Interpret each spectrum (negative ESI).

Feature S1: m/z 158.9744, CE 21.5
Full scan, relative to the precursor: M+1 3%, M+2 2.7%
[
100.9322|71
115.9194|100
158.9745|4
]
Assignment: Reads as inorganic or metal-containing ion. tR 1361 s.

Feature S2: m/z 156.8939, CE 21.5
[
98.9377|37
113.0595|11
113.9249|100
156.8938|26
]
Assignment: Reads as inorganic or metal-containing ion. The spectrum may be mixed. tR 1359 s.

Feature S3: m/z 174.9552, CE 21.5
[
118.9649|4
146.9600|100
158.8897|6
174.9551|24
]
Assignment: Reads as inorganic or metal-containing ion. A better scan would help confirm this. tR 1360 s.

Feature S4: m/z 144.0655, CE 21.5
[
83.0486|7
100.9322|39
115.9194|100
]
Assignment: Reads as inorganic or metal-containing ion. tR 1360 s.

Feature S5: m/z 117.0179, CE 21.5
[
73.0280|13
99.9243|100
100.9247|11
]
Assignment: Reads as inorganic or metal-containing ion. The spectrum may be mixed. tR 1358 s.

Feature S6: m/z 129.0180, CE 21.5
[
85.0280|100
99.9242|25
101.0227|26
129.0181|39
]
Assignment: Reads as inorganic or metal-containing ion. A better scan would help confirm this. The spectrum may be mixed. tR 1358 s.

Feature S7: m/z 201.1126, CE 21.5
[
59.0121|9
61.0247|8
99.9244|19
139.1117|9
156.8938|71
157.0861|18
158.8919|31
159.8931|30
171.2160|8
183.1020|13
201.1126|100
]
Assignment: Ion formula probably C10H17O4-. A better scan would help confirm this. The spectrum may be mixed. tR 1360 s.

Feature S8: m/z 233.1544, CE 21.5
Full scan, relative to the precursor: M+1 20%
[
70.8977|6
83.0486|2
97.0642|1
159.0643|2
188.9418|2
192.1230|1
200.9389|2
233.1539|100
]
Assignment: Reads as inorganic or metal-containing ion. A better scan would help confirm this. tR 1360 s.

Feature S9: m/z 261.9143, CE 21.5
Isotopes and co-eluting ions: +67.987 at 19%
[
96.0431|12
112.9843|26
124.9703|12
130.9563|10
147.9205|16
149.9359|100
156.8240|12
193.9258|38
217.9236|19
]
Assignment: Reads as inorganic or metal-containing ion. tR 1362 s.

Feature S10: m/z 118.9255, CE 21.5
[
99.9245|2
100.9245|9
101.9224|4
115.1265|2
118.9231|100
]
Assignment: Reads as inorganic or metal-containing ion. The spectrum may be mixed. tR 1358 s.

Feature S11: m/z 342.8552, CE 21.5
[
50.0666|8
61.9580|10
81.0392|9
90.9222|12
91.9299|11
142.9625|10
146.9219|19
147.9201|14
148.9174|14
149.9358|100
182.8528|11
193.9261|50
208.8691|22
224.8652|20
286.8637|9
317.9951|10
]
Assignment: Reads as inorganic or metal-containing ion. tR 1357 s.

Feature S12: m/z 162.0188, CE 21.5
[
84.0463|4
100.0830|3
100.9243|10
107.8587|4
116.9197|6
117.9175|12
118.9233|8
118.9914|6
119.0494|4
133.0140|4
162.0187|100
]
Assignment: Reads as inorganic or metal-containing ion. The spectrum may be mixed. tR 1360 s.

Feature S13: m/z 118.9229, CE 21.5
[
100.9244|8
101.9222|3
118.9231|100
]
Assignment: Reads as inorganic or metal-containing ion. A better scan would help confirm this. The spectrum may be mixed. tR 1361 s.

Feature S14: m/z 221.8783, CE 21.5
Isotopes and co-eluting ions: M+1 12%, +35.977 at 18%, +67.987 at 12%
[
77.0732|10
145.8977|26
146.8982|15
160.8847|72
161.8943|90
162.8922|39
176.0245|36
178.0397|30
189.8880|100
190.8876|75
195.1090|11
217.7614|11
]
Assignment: Reads as inorganic or metal-containing ion. tR 1362 s.

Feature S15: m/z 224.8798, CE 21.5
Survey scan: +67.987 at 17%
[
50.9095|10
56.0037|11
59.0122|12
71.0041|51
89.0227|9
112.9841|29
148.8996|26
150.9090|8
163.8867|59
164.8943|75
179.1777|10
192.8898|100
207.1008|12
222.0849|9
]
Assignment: Reads as inorganic or metal-containing ion. tR 1361 s.

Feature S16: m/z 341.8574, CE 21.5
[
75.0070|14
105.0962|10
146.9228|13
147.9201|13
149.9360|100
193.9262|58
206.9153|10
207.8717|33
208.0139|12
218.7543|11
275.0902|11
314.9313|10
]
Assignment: Reads as inorganic or metal-containing ion. tR 1357 s.

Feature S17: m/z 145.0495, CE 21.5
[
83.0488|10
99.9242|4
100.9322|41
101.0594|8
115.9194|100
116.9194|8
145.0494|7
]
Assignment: Reads as inorganic or metal-containing ion. The spectrum may be mixed. tR 1357 s.

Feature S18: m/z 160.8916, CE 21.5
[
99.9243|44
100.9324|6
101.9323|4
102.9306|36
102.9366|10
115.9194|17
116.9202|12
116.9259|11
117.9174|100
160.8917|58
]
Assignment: Reads as inorganic or metal-containing ion. The spectrum may be mixed. tR 1361 s.

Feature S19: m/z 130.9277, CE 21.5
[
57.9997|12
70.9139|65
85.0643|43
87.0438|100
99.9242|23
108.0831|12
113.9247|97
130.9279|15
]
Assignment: Reads as inorganic or metal-containing ion. The spectrum may be mixed. tR 1359 s.

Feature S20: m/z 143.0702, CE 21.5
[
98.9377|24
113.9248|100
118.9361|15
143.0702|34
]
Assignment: Reads as inorganic or metal-containing ion. A better scan would help confirm this. The spectrum may be mixed. tR 1359 s.

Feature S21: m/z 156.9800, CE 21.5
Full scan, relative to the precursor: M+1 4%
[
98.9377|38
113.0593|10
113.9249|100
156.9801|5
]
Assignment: Reads as inorganic or metal-containing ion. tR 1357 s.

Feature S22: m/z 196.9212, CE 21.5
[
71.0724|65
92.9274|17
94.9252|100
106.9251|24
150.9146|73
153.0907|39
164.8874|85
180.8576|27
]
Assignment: Reads as inorganic or metal-containing ion. The spectrum may be mixed. tR 1359 s.

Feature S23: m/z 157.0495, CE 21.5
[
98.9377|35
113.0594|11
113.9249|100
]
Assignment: Reads as inorganic or metal-containing ion. The spectrum may be mixed. tR 1358 s.

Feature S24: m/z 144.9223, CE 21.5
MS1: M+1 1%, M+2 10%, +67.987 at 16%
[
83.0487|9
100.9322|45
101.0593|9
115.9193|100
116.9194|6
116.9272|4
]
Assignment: Reads as inorganic or metal-containing ion. tR 1360 s.

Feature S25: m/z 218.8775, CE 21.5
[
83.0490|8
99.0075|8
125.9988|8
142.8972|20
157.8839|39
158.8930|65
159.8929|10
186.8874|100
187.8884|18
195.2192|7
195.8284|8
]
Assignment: Reads as inorganic or metal-containing ion. tR 1361 s.

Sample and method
Organism: Solanum lycopersicum
Instrument: Thermo Q Exactive Plus Orbitrap
Strain: Moneymaker
Treatment: control (no waterlogging)
Material: roots
Extract: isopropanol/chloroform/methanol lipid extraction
Method: C30 reversed phase, negative mode
Study: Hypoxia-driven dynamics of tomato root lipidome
